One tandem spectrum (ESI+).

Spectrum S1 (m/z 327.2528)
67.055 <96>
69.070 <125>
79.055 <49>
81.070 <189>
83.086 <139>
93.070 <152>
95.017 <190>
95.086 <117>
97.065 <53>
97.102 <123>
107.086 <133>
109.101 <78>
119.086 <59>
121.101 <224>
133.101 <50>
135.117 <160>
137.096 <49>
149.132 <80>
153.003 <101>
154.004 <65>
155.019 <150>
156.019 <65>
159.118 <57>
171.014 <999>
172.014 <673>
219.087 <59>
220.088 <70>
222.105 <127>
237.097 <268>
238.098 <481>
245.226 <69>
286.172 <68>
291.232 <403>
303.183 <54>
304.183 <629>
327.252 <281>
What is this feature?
Best ion formula, uncertain: C19H35O4+. Much of the strong signal is not assigned to this ion. Retention time: 400 s.

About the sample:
Organism or sample type: Homo sapiens
MS platform: Q Exactive
Clinical group: healthy
Material: cerebrospinal fluid
Extract: methanol-water (4:1)
Method: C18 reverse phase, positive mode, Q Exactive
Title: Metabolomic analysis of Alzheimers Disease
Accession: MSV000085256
